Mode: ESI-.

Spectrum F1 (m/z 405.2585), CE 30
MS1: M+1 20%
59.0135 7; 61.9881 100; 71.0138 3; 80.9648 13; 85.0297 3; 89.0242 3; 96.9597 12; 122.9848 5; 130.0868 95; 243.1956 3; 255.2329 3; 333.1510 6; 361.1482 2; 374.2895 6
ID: Formula candidates: C19H37N2O7- (60% of fragment height). Assuming C19H37N2O7-: main product ions: 130.0868 C6H12NO2-, 59.0135 C2H3O2-. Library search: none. It comes off at 285 s.

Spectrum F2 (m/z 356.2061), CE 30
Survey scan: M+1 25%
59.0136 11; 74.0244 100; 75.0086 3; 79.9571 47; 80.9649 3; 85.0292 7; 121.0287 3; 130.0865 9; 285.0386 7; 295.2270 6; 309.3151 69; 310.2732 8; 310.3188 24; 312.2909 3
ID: Best ion formula, uncertain: C18H30NO6-. It comes off at 301 s.

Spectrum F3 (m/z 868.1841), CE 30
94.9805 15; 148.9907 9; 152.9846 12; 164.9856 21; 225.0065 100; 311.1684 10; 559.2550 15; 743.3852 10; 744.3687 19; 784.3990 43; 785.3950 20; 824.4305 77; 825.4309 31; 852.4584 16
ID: No confident formula. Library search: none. It comes off at 309 s.

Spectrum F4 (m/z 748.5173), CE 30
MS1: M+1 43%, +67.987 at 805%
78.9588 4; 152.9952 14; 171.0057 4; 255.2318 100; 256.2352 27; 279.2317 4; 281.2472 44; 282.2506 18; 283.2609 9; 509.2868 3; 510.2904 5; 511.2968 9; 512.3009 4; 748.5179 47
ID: Best ion formula, uncertain: C40H76O10P-. It comes off at 312 s.

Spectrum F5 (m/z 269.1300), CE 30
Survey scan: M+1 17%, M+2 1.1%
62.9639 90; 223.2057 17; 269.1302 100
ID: Best ion formula, uncertain: C14H22O3P-. Class: Benzene and substituted derivatives. It comes off at 312 s.

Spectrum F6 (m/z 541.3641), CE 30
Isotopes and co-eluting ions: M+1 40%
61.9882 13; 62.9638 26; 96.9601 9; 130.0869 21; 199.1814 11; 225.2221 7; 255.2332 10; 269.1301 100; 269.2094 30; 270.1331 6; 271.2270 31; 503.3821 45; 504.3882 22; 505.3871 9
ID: Small ions: 130.0869 C6H12NO2-. No confident formula. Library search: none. It comes off at 319 s.

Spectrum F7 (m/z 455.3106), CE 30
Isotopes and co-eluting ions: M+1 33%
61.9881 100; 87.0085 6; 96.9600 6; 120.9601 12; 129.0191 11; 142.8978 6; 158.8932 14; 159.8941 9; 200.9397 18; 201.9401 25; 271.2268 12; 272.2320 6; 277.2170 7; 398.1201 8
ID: Small ions: 129.0191 C5H5O4-, 87.0085 C3H3O3-. Formula candidates: C24H43N2O6- (33% of fragment height). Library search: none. It comes off at 321 s.

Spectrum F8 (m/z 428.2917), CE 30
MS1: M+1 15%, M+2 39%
85.0291 8 "C4H5O2-"; 118.9804 38; 130.0868 59 "C6H12NO2-"; 152.0111 8 "C4H7ClNO3-"; 158.8658 9; 163.0759 30 "C10H11O2-"; 174.8601 9; 255.2328 8 "C16H31O2-"; 295.2259 5 "C18H31O3-"; 297.2420 38 "C18H33O3-"; 311.2935 11 "C20H39O2-"; 392.3153 100 "C24H42NO3- (loss of HCl)"; 393.3198 17; 428.2882 7 "precursor"
ID: Likely the lipid FA 18:2 amide of leucine (C24H43NO3, [M+Cl]-). Another ion of the same compound would help confirm this. It comes off at 321 s.

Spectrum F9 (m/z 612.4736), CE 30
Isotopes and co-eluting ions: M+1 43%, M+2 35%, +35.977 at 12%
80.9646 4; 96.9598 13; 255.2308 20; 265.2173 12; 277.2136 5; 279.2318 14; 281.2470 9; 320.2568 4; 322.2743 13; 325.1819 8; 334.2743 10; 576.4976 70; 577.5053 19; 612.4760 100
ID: Mass differences fit HCl to 576.4976. Formula candidates: C36H67ClNO4- (57% of fragment height). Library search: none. It comes off at 324 s.

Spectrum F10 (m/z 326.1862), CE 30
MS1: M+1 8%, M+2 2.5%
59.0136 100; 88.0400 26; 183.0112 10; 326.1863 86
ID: Tentatively Dodecylbenzenesulfonic acid, CCCCCCCCCCCCc1ccc(S(=O)(=O)O)cc1 or a related isomer (C18H30O3S, [M-H]-). The selected precursor is its M+1 isotope peak. It comes off at 326 s.

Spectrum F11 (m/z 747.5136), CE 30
78.9588 4 "O3P-"; 152.9952 18 "C3H6O5P-"; 171.0056 5 "C3H8O6P-"; 255.2318 100 "C16H31O2-"; 256.2351 9; 279.2317 11 "C18H31O2-"; 281.2473 60 "C18H33O2-"; 282.2507 22; 283.2603 8; 509.2865 12 "C24H46O9P-"; 510.2896 17; 511.2967 9; 639.2444 7; 747.5144 43 "precursor"
ID: Best ion formula, uncertain: C40H76O10P-. The spectrum may be mixed. It comes off at 329 s.

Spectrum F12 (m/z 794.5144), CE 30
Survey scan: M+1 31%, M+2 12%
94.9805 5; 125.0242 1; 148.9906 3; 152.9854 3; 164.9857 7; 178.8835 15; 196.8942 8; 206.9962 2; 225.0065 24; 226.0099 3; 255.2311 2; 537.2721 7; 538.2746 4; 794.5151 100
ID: Likely formula C41H78O12S ([M-H]-, ion C41H77O12S-). Class: Glycerolipids. The selected precursor is its M+1 isotope peak. It comes off at 342 s.

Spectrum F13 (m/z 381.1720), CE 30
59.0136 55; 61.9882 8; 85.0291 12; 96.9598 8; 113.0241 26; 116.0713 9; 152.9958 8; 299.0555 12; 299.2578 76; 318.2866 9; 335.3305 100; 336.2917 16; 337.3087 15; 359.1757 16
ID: Small ions: 116.0713 C5H10NO2-, 113.0241 C5H5O3-, 85.0291 C4H5O2-, 59.0136 C2H3O2-. Commonly read as 113.0241 (hexuronic acid or hexose fragment), though other structures fit. No confident formula. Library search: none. The spectrum may be mixed. It comes off at 354 s.

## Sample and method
Organism or sample type: Medicago sativa (alfalfa silage)
Instrument: Thermo Orbitrap Exploris 120
Preparation in this study: Freeze-dried silage extracted with methanol:acetonitrile:water (2:2:1) with internal standards, sonicated. Kinetex C18 UPLC, Orbitrap Exploris 120, positive and negative ESI, data-dependent MS/MS.
This injection: material: alfalfa silage; treatment: no inoculation (water spray control); method: negative mode; chromatography: Reversed phase; Phenomenex Kinetex HILIC (50 x 2.1 mm, 2.6 μm); factor: No inoculation
Project: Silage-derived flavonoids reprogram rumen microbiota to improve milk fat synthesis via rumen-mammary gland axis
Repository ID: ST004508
